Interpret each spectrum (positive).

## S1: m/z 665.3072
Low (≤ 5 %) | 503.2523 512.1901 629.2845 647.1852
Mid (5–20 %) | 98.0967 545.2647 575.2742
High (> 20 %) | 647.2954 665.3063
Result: Fragments with one fitting formula: 98.0967 C6H12N+. Candidate ion formulas, none certain: C36H45N2O10+ 0.29. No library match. tR 5.3 min.

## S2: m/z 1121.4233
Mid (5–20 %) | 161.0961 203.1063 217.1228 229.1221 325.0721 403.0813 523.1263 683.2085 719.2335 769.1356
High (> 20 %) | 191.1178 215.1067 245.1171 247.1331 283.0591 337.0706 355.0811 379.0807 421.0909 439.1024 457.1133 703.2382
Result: C50H73O28+; most likely C25H36O14 as [2M+H]+. No structure assigned. This ion alone may not settle the call. (p = 0.75). tR 5.3 min.
Peak formulas, by exact mass: m/z 683.2085 C20H43O25+ | m/z 457.1133 C23H21O10+ | m/z 439.1024 C23H19O9+ | m/z 421.0909 C23H17O8+ | m/z 403.0813 C23H15O7+ | m/z 379.0807 C21H15O7+ | m/z 355.0811 C19H15O7+ | m/z 337.0706 C19H13O6+ | m/z 247.1331 C15H19O3+ | m/z 245.1171 C15H17O3+ | m/z 229.1221 C15H17O2+ | m/z 217.1228 C14H17O2+ | m/z 215.1067 C14H15O2+ | m/z 203.1063 C13H15O2+ | m/z 161.0961 C11H13O+

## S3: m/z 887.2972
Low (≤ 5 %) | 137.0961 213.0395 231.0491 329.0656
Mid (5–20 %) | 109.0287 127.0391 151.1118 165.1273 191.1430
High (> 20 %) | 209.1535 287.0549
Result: Fragments with one fitting formula: 165.1273 C11H17O+, 151.1118 C10H15O+, 127.0391 C6H7O3+, 109.0287 C6H5O2+. No formula scored well. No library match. tR 5.3 min.

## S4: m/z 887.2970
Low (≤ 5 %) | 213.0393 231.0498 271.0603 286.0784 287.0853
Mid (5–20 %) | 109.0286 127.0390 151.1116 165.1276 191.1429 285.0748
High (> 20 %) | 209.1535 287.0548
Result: Fragments with one fitting formula: 165.1276 C11H17O+, 151.1116 C10H15O+, 127.0390 C6H7O3+, 109.0286 C6H5O2+. No formula scored well. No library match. tR 5.3 min.

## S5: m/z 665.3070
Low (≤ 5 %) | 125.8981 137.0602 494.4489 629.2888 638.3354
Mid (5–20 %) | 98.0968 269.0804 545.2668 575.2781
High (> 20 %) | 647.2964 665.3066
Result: Losses from the precursor: H2O to 647.2964. Fragments with one fitting formula: 137.0602 C8H9O2+, 98.0968 C6H12N+. No formula scored well. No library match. tR 5.3 min.

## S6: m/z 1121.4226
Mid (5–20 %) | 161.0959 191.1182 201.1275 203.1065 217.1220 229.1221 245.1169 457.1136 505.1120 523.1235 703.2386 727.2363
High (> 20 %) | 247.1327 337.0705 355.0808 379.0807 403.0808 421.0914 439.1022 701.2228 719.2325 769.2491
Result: No formula scored well. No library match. tR 5.3 min.

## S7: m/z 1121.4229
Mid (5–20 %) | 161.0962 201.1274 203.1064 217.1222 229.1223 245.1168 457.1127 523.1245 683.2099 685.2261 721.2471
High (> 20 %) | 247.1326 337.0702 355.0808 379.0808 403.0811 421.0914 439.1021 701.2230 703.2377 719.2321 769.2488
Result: C50H73O28+; most likely C25H36O14 as [2M+H]+. No structure assigned. This ion alone may not settle the call. (p = 0.71). tR 5.4 min.
Peak formulas, by exact mass: m/z 683.2099 C20H43O25+ | m/z 457.1127 C23H21O10+ | m/z 439.1021 C23H19O9+ | m/z 421.0914 C23H17O8+ | m/z 403.0811 C23H15O7+ | m/z 379.0808 C21H15O7+ | m/z 355.0808 C19H15O7+ | m/z 337.0702 C19H13O6+ | m/z 247.1326 C15H19O3+ | m/z 245.1168 C15H17O3+ | m/z 229.1223 C15H17O2+ | m/z 217.1222 C14H17O2+ | m/z 203.1064 C13H15O2+ | m/z 201.1274 C14H17O+ | m/z 161.0962 C11H13O+

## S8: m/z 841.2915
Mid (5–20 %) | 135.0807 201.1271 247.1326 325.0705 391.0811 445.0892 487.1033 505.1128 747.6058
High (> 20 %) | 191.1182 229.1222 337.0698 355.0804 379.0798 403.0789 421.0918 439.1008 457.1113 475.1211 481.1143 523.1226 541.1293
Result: C42H49O18+; most likely C42H48O18 as [M+H]+. No structure assigned. (p = 0.75). tR 5.4 min.
Peak formulas, by exact mass: m/z 523.1226 C27H23O11+ | m/z 505.1128 C27H21O10+ | m/z 487.1033 C27H19O9+ | m/z 481.1143 C25H21O10+ | m/z 421.0918 C23H17O8+ | m/z 391.0811 C22H15O7+ | m/z 355.0804 C19H15O7+ | m/z 337.0698 C19H13O6+ | m/z 325.0705 C18H13O6+ | m/z 247.1326 C15H19O3+ | m/z 229.1222 C15H17O2+ | m/z 201.1271 C14H17O+ | m/z 135.0807 C9H11O+

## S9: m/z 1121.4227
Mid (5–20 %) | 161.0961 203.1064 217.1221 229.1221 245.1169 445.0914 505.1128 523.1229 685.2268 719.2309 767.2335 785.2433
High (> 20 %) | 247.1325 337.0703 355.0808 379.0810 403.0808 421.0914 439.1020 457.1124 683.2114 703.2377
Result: C50H73O28+; most likely C25H36O14 as [2M+H]+. No structure assigned. This ion alone may not settle the call. (p = 0.73). tR 5.4 min.
Peak formulas, by exact mass: m/z 505.1128 C27H21O10+ | m/z 457.1124 C23H21O10+ | m/z 445.0914 C25H17O8+ | m/z 439.1020 C23H19O9+ | m/z 421.0914 C23H17O8+ | m/z 403.0808 C23H15O7+ | m/z 379.0810 C21H15O7+ | m/z 355.0808 C19H15O7+ | m/z 337.0703 C19H13O6+ | m/z 247.1325 C15H19O3+ | m/z 245.1169 C15H17O3+ | m/z 229.1221 C15H17O2+ | m/z 217.1221 C14H17O2+ | m/z 203.1064 C13H15O2+ | m/z 161.0961 C11H13O+

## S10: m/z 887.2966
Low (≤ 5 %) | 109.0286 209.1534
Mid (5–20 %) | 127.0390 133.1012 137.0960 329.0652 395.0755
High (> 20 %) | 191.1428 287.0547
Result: Fragments with one fitting formula: 137.0960 C9H13O+, 133.1012 C10H13+, 127.0390 C6H7O3+. No formula scored well. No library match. tR 5.4 min.

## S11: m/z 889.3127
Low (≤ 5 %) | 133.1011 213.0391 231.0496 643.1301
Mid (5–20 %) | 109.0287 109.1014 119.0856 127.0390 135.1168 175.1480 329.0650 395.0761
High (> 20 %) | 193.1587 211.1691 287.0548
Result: Tentative composition C43H53O20+. (p = 0.63). tR 5.5 min.
Peak formulas, by exact mass: m/z 395.0761 C21H15O8+ | m/z 329.0650 C17H13O7+ | m/z 287.0548 C15H11O6+ | m/z 211.1691 C13H23O2+ | m/z 193.1587 C13H21O+ | m/z 175.1480 C13H19+ | m/z 135.1168 C10H15+ | m/z 127.0390 C6H7O3+ | m/z 119.0856 C9H11+ | m/z 109.1014 C8H13+ | m/z 109.0287 C6H5O2+

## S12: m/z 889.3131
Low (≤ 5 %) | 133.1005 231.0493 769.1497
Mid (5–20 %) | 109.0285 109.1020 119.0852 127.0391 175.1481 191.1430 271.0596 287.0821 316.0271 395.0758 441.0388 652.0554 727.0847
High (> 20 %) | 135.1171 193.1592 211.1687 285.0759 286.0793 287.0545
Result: Tentative composition C44H49N4O16+. This ion alone may not settle the call. (p = 0.75). tR 5.5 min.
Peak formulas, by exact mass: m/z 395.0758 C21H15O8+ | m/z 287.0545 C15H11O6+ | m/z 286.0793 C11H14N2O7+• | m/z 285.0759 C16H13O5+ | m/z 271.0596 C15H11O5+ | m/z 231.0493 C9H11O7+ | m/z 211.1687 C13H23O2+ | m/z 193.1592 C13H21O+ | m/z 191.1430 C13H19O+ | m/z 175.1481 C13H19+ | m/z 135.1171 C10H15+ | m/z 133.1005 C10H13+ | m/z 127.0391 C6H7O3+ | m/z 119.0852 C9H11+ | m/z 109.1020 C8H13+ | m/z 109.0285 C6H5O2+

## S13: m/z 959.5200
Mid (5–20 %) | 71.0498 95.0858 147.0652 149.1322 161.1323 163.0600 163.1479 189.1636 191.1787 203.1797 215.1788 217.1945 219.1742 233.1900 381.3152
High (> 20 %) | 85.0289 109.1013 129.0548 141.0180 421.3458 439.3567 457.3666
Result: [M+H]+ of C48H78O19; a weak lead is soyasaponin A3, CC1OC(OC2C(OC3C(OC4CCC5(C)C(CCC6(C)C5CC=C5C7CC(C)(C)C(O)C(O)C7(C)CCC56C)C4(C)CO)OC(C(=O)O)C(O)C3O)OC(CO)C(O)C2O)C(O)C(O)C1O or something close to it. (p = 0.53). tR 5.5 min.
Peak formulas, by exact mass: m/z 457.3666 C30H49O3+ | m/z 439.3567 C30H47O2+ | m/z 421.3458 C30H45O+ | m/z 381.3152 C27H41O+ | m/z 233.1900 C16H25O+ | m/z 219.1742 C15H23O+ | m/z 217.1945 C16H25+ | m/z 215.1788 C16H23+ | m/z 203.1797 C15H23+ | m/z 191.1787 C14H23+ | m/z 189.1636 C14H21+ | m/z 163.1479 C12H19+ | m/z 163.0600 C6H11O5+ | m/z 161.1323 C12H17+ | m/z 149.1322 C11H17+ | m/z 147.0652 C6H11O4+ | m/z 141.0180 C6H5O4+ | m/z 129.0548 C6H9O3+ | m/z 109.1013 C8H13+ | m/z 95.0858 C7H11+ | m/z 85.0289 C4H5O2+ | m/z 71.0498 C4H7O+
Candidates for C48H78O19 [M+H]+, with the chance of each: CC1OC(OC2C(OC3C(OC4CCC5(C)C(CCC6(C)C5CC=C5C7CC(C)(CO)CC(O)C7(C)CCC56C)C4(C)CO)OC(C(=O)O)C(O)C3O)OC(CO)C(O)C2O)C(O)C(O)C1O, p=0.20 | soyasaponin A3, CC1OC(OC2C(OC3C(OC4CCC5(C)C(CCC6(C)C5CC=C5C7CC(C)(C)C(O)C(O)C7(C)CCC56C)C4(C)CO)OC(C(=O)O)C(O)C3O)OC(CO)C(O)C2O)C(O)C(O)C1O, p=0.10 | none of these, p=0.70

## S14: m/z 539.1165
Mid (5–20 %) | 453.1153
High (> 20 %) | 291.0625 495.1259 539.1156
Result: [M+Na]+ of C25H24O12; a weak lead is 6'-Malonyl Ononin, COc1ccc(-c2coc3cc(OC4OC(COC(=O)CC(=O)O)C(O)C(O)C4O)ccc3c2=O)cc1 or something close to it. Likely class: Isoflavonoids. (p = 0.64). tR 5.6 min.
Peak formulas, by exact mass: m/z 539.1156 C25H24NaO12+ precursor | m/z 495.1259 C24H24NaO10+ (loss of CO2) | m/z 453.1153 C22H22NaO9+ (loss of C3H2O3) | m/z 291.0625 C16H12NaO4+
Candidates for C25H24O12 [M+Na]+, with the chance of each: 6'-Malonyl Ononin, COc1ccc(-c2coc3cc(OC4OC(COC(=O)CC(=O)O)C(O)C(O)C4O)ccc3c2=O)cc1, p=0.64 | none of these, p=0.36

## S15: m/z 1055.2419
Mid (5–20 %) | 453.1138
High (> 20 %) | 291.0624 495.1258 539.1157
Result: Composition C50H48NaO24+; not identified further. (p = 0.96). tR 5.6 min.
Peak formulas, by exact mass: m/z 495.1258 C24H24NaO10+ | m/z 291.0624 C16H12NaO4+

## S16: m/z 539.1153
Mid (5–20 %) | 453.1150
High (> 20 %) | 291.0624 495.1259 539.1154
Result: [M+Na]+ of C25H24O12; a weak lead is 6'-Malonyl Ononin, COc1ccc(-c2coc3cc(OC4OC(COC(=O)CC(=O)O)C(O)C(O)C4O)ccc3c2=O)cc1 or something close to it. Likely class: Isoflavonoids. (p = 0.64). tR 5.6 min.
Peak formulas, by exact mass: m/z 539.1154 C25H24NaO12+ precursor | m/z 495.1259 C24H24NaO10+ (loss of CO2) | m/z 453.1150 C22H22NaO9+ (loss of C3H2O3) | m/z 291.0624 C16H12NaO4+
Candidates for C25H24O12 [M+Na]+, with the chance of each: 6'-Malonyl Ononin, COc1ccc(-c2coc3cc(OC4OC(COC(=O)CC(=O)O)C(O)C(O)C4O)ccc3c2=O)cc1, p=0.64 | none of these, p=0.36

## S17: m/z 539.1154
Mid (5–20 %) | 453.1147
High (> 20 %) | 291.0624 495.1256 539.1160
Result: [M+Na]+ of C25H24O12; a weak lead is 6'-Malonyl Ononin, COc1ccc(-c2coc3cc(OC4OC(COC(=O)CC(=O)O)C(O)C(O)C4O)ccc3c2=O)cc1 or something close to it. Likely class: Isoflavonoids. (p = 0.64). tR 5.6 min.
Peak formulas, by exact mass: m/z 539.1160 C25H24NaO12+ precursor | m/z 495.1256 C24H24NaO10+ (loss of CO2) | m/z 453.1147 C22H22NaO9+ (loss of C3H2O3) | m/z 291.0624 C16H12NaO4+
Candidates for C25H24O12 [M+Na]+, with the chance of each: 6'-Malonyl Ononin, COc1ccc(-c2coc3cc(OC4OC(COC(=O)CC(=O)O)C(O)C(O)C4O)ccc3c2=O)cc1, p=0.64 | none of these, p=0.36

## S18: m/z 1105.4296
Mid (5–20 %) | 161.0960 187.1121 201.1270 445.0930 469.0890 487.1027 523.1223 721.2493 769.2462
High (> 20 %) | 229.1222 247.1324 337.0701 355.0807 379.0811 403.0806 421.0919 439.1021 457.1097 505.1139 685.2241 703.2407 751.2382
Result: No formula scored well. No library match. tR 5.7 min.

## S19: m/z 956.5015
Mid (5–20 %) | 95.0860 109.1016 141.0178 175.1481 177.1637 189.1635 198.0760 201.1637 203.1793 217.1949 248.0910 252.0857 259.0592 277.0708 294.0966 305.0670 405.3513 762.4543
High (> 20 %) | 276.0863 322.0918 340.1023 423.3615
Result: Fragments with one fitting formula: 109.1016 C8H13+, 95.0860 C7H11+. No formula scored well. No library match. tR 5.7 min.

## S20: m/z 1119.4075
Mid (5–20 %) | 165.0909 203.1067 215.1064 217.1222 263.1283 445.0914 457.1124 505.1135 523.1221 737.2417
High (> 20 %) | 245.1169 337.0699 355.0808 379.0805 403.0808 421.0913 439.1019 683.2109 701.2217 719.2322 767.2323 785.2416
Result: No formula scored well. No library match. tR 5.8 min.

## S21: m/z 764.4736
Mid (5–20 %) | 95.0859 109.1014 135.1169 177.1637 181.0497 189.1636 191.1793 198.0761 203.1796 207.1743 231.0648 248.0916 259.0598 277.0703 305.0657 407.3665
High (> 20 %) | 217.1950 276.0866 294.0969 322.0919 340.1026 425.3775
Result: Fragments with one fitting formula: 135.1169 C10H15+, 109.1014 C8H13+, 95.0859 C7H11+. No formula scored well. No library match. tR 5.8 min.

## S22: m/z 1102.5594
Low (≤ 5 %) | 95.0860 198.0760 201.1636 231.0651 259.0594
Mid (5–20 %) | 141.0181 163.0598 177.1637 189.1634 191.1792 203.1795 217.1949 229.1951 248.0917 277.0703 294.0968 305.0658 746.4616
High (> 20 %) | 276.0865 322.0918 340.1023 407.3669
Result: Fragments with one fitting formula: 163.0598 C6H11O5+, 141.0181 C6H5O4+. No formula scored well. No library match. tR 5.8 min.

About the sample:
Source: Baptisia tinctoria
MS platform: Orbitrap Fusion
Run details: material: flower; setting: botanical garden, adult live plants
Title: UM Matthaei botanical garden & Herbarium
Keywords: Plant peptides
